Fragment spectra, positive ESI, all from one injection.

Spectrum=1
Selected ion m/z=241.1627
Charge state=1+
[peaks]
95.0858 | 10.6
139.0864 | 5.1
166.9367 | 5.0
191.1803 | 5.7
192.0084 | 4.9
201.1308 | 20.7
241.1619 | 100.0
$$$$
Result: Candidate ion formulas, none certain: C14H25OS+ (score 0.30, explains 60%). Low-mass fragments fit 95.0858 C7H11+. Elutes at 415 s.

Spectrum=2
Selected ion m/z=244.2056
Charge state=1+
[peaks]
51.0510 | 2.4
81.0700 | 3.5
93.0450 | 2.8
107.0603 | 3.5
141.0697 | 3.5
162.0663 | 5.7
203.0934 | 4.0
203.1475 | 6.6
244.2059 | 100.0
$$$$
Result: Best ion formula, uncertain: C17H26N+. Elutes at 430 s.

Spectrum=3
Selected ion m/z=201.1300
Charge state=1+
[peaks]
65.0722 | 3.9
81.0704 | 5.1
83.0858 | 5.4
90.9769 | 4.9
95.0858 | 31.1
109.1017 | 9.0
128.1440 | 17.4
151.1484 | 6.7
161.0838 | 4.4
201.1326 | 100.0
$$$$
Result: Low-mass fragments fit 151.1484 C11H19+, 128.1440 C8H18N+, 109.1017 C8H13+, 95.0858 C7H11+, 83.0858 C6H11+, 81.0704 C6H9+. Elutes at 485 s.

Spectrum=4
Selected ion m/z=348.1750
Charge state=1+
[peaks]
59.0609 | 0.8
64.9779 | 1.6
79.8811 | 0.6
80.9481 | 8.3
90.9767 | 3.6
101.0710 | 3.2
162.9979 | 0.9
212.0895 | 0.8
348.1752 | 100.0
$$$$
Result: Low-mass fragments fit 101.0710 C4H9N2O+, 59.0609 C2H7N2+. Elutes at 491 s.

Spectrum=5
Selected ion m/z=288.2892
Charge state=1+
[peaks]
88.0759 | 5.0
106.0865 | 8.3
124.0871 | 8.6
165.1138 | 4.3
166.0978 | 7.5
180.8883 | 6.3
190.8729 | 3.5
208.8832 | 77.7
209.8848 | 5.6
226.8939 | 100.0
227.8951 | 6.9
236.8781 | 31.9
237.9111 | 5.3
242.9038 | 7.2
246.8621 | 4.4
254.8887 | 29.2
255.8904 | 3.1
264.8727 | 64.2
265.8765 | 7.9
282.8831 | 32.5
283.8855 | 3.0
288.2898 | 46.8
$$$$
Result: Likely formula C17H34O2 ([M+NH4]+, ion C17H38NO2+). Much of the strong signal is not assigned to this ion. Elutes at 496 s.

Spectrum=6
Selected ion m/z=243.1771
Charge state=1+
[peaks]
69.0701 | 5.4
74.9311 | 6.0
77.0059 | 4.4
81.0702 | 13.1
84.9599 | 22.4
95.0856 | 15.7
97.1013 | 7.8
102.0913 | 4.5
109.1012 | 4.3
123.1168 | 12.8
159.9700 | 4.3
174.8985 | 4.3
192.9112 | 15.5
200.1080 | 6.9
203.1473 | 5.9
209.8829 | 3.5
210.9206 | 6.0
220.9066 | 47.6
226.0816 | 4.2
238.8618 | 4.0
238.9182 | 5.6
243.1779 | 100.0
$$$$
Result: Low-mass fragments fit 123.1168 C9H15+, 109.1012 C8H13+, 97.1013 C7H13+, 95.0856 C7H11+, 81.0702 C6H9+, 69.0701 C5H9+. Elutes at 504 s.

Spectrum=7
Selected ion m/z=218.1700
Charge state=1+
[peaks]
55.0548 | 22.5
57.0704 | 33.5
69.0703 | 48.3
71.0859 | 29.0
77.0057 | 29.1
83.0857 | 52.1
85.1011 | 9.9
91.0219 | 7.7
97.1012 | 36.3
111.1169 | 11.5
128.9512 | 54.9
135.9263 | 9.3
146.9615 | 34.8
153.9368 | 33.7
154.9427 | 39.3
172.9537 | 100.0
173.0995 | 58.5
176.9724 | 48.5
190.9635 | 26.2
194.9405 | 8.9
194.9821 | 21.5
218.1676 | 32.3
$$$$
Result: Low-mass fragments fit 111.1169 C8H15+, 97.1012 C7H13+, 85.1011 C6H13+, 83.0857 C6H11+, 71.0859 C5H11+, 69.0703 C5H9+, 57.0704 C4H9+, 55.0548 C4H7+. Elutes at 512 s.

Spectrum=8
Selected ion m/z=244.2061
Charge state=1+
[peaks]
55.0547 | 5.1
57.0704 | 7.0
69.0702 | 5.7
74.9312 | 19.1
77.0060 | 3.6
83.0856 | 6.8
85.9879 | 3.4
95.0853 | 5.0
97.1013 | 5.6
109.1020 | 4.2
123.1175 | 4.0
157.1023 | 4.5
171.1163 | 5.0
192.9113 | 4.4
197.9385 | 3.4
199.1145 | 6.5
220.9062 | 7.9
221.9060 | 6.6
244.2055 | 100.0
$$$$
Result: Low-mass fragments fit 171.1163 C13H15+, 123.1175 C9H15+, 109.1020 C8H13+, 97.1013 C7H13+, 95.0853 C7H11+, 83.0856 C6H11+, 69.0702 C5H9+, 57.0704 C4H9+, 55.0547 C4H7+. Elutes at 521 s.

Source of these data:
Source given for the study: environmental samples
Instrument: Q Exactive
Study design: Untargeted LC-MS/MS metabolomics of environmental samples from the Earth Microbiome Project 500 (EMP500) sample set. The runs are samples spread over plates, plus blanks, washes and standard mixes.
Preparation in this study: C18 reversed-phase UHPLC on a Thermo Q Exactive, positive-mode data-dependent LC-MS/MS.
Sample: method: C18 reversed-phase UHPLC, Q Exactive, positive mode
Dataset: EMP 500 Metabolomics
